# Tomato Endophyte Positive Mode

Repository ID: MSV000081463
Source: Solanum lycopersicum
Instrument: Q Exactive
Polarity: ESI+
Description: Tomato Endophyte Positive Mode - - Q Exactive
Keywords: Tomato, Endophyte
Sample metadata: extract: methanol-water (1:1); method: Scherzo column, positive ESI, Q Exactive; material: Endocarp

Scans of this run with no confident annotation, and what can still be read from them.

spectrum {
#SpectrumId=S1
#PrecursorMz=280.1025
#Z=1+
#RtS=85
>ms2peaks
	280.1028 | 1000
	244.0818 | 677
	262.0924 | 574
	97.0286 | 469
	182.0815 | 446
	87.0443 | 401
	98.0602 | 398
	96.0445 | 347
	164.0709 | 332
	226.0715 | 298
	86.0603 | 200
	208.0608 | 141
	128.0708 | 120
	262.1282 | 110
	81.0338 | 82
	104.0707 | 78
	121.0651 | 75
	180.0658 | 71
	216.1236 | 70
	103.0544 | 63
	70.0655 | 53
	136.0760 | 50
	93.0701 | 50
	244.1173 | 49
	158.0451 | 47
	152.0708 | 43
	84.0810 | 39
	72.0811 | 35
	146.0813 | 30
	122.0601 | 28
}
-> Ion C10H18NO8+, likely [M+H]+ of C10H17NO8; structure open. (p = 0.80).
Possible structures for C10H17NO8 [M+H]+ (probability): O=C(O)CCCNC(=O)C1OC(O)C(O)C(O)C1O (in silico), p=12%; none of these, p=88%
Fragment ions: m/z 280.1028 precursor; m/z 262.0924 C10H16NO7+ (H2O lost); m/z 244.0818 C10H14NO6+ (2 H2O lost); m/z 226.0715 C10H12NO5+ (3 H2O lost); m/z 208.0608 C10H10NO4+ (H8O4 lost); m/z 182.0815 C9H12NO3+ (CH6O5 lost); m/z 180.0658 C9H10NO3+; m/z 164.0709 C9H10NO2+; m/z 158.0451 C6H8NO4+; m/z 152.0708 C8H10NO2+; m/z 146.0813 C6H12NO3+; m/z 136.0760 C8H10NO+; m/z 128.0708 C6H10NO2+; m/z 122.0601 C7H8NO+; m/z 121.0651 C8H9O+; m/z 104.0707 C4H10NO2+; m/z 103.0544 C8H7+; m/z 98.0602 C5H8NO+; m/z 97.0286 C5H5O2+; m/z 96.0445 C5H6NO+; m/z 93.0701 C7H9+; m/z 87.0443 C4H7O2+; m/z 86.0603 C4H8NO+; m/z 84.0810 C5H10N+; m/z 81.0338 C5H5O+; m/z 72.0811 C4H10N+; m/z 70.0655 C4H8N+

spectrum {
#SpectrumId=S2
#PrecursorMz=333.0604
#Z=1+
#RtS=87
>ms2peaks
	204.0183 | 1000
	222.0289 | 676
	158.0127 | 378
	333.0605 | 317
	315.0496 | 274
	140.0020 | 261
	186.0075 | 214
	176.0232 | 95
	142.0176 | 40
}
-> Reads as metal adduct ion. (p = 0.72)

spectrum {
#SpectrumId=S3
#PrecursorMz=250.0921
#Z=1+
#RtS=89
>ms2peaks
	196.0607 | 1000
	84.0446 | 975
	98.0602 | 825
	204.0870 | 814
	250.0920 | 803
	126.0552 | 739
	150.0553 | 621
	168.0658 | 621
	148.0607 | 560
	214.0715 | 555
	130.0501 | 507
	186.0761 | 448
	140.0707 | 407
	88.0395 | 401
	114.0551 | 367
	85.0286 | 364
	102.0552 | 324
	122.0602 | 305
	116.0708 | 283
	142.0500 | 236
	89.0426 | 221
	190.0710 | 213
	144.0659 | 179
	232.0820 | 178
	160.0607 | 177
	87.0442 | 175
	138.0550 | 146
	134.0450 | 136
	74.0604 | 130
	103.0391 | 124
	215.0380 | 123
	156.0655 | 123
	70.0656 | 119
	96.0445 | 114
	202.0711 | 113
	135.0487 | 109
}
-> Ion C9H16NO7+, likely [M+H]+ of C9H15NO7; structure open. (p = 0.90).
Possible structures for C9H15NO7 [M+H]+ (probability): O=C(O)CCC(NCCC(O)C(=O)O)C(=O)O (in silico), p=15%; CC(N=CC1(O)OCC(O)C(O)C1O)C(=O)O, p=3%; O=C(O)CCC(NCC(O)CC(=O)O)C(=O)O (in silico), p=3%; none of these, p=79%
Fragment ions: m/z 250.0920 precursor; m/z 232.0820 C9H14NO6+ (H2O lost); m/z 214.0715 C9H12NO5+ (2 H2O lost); m/z 204.0870 C8H14NO5+ (CH2O2 lost); m/z 202.0711 C8H12NO5+ (CH4O2 lost); m/z 196.0607 C9H10NO4+ (3 H2O lost); m/z 190.0710 C7H12NO5+ (C2H4O2 lost); m/z 186.0761 C8H12NO4+ (CH2O2 + H2O lost); m/z 168.0658 C8H10NO3+ (CH6O4 lost); m/z 160.0607 C6H10NO4+ (C3H6O3 lost); m/z 156.0655 C7H10NO3+ (C2H6O4 lost); m/z 150.0553 C8H8NO2+; m/z 148.0607 C5H10NO4+; m/z 144.0659 C6H10NO3+; m/z 142.0500 C6H8NO3+; m/z 140.0707 C7H10NO2+; m/z 138.0550 C7H8NO2+; m/z 134.0450 C4H8NO4+; m/z 130.0501 C5H8NO3+; m/z 126.0552 C6H8NO2+; m/z 122.0602 C7H8NO+; m/z 116.0708 C5H10NO2+; m/z 114.0551 C5H8NO2+; m/z 103.0391 C4H7O3+; m/z 102.0552 C4H8NO2+; m/z 98.0602 C5H8NO+; m/z 96.0445 C5H6NO+; m/z 88.0395 C3H6NO2+; m/z 87.0442 C4H7O2+; m/z 85.0286 C4H5O2+; m/z 84.0446 C4H6NO+; m/z 74.0604 C3H8NO+; m/z 70.0656 C4H8N+

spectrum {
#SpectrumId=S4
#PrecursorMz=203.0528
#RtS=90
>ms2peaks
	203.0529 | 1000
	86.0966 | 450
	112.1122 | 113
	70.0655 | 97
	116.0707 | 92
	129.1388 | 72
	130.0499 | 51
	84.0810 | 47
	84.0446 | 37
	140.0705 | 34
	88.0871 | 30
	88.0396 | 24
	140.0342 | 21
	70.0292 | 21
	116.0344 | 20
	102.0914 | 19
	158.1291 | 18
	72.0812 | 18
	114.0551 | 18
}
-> By mass alone: 130.0499 C5H8NO3+, 84.0446 C4H6NO+.

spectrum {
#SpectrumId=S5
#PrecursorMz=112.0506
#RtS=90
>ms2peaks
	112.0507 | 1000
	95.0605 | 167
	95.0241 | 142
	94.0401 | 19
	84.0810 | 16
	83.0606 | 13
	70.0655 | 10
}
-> The ion is C4H6N3O+.

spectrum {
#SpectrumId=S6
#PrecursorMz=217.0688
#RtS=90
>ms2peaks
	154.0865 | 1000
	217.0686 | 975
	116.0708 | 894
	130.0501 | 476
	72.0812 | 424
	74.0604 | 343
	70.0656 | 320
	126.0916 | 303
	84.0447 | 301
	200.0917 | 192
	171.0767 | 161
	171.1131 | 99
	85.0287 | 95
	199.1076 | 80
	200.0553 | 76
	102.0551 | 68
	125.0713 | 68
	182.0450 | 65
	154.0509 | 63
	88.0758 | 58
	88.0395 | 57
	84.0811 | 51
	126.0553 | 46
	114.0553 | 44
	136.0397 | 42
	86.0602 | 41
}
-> By mass alone: 171.0767 C7H11N2O3+, 125.0713 C6H9N2O+, 88.0395 C3H6NO2+, 84.0447 C4H6NO+, 74.0604 C3H8NO+, 70.0656 C4H8N+.

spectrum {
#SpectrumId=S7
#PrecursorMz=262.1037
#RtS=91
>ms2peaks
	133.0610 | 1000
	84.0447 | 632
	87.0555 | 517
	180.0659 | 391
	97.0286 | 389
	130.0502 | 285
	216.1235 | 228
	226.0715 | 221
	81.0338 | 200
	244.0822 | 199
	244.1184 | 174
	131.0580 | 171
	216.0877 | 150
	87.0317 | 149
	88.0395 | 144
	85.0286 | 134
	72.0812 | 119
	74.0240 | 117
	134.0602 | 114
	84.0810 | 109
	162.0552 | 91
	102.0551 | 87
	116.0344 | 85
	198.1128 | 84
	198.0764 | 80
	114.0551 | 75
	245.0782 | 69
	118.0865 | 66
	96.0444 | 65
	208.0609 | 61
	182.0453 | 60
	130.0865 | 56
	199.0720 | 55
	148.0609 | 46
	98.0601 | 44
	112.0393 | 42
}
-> [M+H]+ of C9H15N3O6; best candidate, uncertain: gamma-Glutamylasparagine, NC(=O)CC(NC(=O)CCC(N)C(=O)O)C(=O)O. Class: Carboxylic acids and derivatives. (p = 0.61).
Possible structures for C9H15N3O6 [M+H]+ (probability): gamma-Glutamylasparagine, NC(=O)CC(NC(=O)CCC(N)C(=O)O)C(=O)O, p=61%; glu-asn, NC(=O)CC(NC(=O)C(N)CCC(=O)O)C(=O)O, p=4%; none of these, p=35%
Fragment ions: m/z 245.0782 C9H13N2O6+ (NH3 lost); m/z 199.0720 C8H11N2O4+ (CH5NO2 lost); m/z 182.0453 C8H8NO4+ (CH8N2O2 lost); m/z 148.0609 C5H10NO4+; m/z 134.0602 C8H8NO+; m/z 133.0610 C4H9N2O3+; m/z 130.0865 C6H12NO2+; m/z 130.0502 C5H8NO3+; m/z 118.0865 C5H12NO2+; m/z 116.0344 C4H6NO3+; m/z 114.0551 C5H8NO2+; m/z 112.0393 C5H6NO2+; m/z 102.0551 C4H8NO2+; m/z 98.0601 C5H8NO+; m/z 97.0286 C5H5O2+; m/z 96.0444 C5H6NO+; m/z 88.0395 C3H6NO2+; m/z 87.0555 C3H7N2O+; m/z 85.0286 C4H5O2+; m/z 84.0810 C5H10N+; m/z 84.0447 C4H6NO+; m/z 81.0338 C5H5O+; m/z 74.0240 C2H4NO2+; m/z 72.0812 C4H10N+

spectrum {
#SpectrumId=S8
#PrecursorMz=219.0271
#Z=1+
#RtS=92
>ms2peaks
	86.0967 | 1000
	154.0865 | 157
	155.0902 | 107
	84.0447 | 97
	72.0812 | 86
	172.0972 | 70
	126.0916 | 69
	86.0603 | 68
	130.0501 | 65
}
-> By mass alone: 130.0501 C5H8NO3+, 86.0603 C4H8NO+, 84.0447 C4H6NO+.

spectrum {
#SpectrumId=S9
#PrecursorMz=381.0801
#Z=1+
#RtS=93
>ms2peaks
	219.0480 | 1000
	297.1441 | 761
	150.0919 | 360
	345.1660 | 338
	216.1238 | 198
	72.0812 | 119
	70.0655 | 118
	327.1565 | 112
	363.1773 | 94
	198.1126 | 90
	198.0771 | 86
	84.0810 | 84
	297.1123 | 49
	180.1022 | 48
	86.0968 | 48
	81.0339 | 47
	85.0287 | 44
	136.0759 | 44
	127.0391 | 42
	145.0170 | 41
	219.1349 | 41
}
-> By mass alone: 150.0919 C9H12NO+, 84.0810 C5H10N+, 72.0812 C4H10N+, 70.0655 C4H8N+.

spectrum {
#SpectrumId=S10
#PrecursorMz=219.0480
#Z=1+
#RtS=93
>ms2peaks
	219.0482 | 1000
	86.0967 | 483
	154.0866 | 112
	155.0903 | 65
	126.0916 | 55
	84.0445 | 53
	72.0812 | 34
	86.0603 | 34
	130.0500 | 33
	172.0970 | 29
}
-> By mass alone: 84.0445 C4H6NO+.

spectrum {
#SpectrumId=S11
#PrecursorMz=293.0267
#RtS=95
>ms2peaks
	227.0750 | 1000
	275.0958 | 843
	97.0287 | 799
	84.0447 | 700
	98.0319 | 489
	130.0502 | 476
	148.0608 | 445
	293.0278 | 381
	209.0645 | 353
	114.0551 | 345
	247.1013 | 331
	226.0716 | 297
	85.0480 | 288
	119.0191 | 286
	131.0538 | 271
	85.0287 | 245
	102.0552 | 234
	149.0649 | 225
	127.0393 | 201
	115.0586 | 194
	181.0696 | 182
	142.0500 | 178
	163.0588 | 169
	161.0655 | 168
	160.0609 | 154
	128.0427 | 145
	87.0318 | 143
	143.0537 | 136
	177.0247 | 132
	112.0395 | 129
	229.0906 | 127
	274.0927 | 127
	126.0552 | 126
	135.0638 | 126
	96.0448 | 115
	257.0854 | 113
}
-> By mass alone: 160.0609 C6H10NO4+, 148.0608 C5H10NO4+, 142.0500 C6H8NO3+, 130.0502 C5H8NO3+, 127.0393 C6H7O3+, 114.0551 C5H8NO2+, 112.0395 C5H6NO2+, 102.0552 C4H8NO2+, 97.0287 C5H5O2+, 85.0287 C4H5O2+, 84.0447 C4H6NO+.

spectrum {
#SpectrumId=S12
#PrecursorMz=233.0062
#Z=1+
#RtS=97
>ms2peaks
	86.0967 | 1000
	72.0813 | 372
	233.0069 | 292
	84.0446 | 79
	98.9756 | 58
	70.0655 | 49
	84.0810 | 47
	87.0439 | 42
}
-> By mass alone: 84.0446 C4H6NO+.

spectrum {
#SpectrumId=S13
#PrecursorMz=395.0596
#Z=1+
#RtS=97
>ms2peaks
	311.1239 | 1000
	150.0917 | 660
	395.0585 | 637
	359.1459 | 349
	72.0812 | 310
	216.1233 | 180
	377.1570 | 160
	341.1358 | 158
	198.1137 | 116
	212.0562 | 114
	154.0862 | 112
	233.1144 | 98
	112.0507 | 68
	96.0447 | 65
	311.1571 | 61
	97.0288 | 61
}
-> Best ion formula, uncertain: C15H16NaO11+. A better scan would help confirm this. Some main peaks are unassigned, so the spectrum may be mixed.

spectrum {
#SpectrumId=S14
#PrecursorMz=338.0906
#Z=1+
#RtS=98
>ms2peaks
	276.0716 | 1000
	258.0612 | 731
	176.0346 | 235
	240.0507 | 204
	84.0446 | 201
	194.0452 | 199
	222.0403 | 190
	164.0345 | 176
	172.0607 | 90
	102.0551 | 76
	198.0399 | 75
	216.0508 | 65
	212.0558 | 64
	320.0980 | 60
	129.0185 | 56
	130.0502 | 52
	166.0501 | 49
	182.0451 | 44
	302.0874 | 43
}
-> Ranked ion formulas (unconfirmed): C12H20NO8S+ 0.87. If C12H20NO8S+: main product ions: 302.0874 C12H16NO8+, 276.0716 C10H14NO8+, 258.0612 C10H12NO7+, 240.0507 C10H10NO6+, 222.0403 C10H8NO5+, 216.0508 C8H10NO6+, 212.0558 C9H10NO5+, 198.0399 C8H8NO5+, 194.0452 C9H8NO4+, 182.0451 C8H8NO4+, 176.0346 C9H6NO3+, 172.0607 C7H10NO4+, 166.0501 C8H8NO3+, 164.0345 C8H6NO3+, 130.0502 C5H8NO3+, 129.0185 C5H5O4+, 102.0551 C4H8NO2+, 84.0446 C4H6NO+.

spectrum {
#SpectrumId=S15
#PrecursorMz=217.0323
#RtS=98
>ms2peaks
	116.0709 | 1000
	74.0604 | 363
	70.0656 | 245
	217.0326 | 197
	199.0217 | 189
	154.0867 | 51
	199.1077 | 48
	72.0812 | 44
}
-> Neutral losses: H2O to 199.0217.

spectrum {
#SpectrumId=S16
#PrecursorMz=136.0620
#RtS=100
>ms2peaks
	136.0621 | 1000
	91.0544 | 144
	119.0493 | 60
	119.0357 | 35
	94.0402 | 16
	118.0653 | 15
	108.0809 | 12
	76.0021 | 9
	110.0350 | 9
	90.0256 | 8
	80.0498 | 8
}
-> The ion is C5H6N5+.
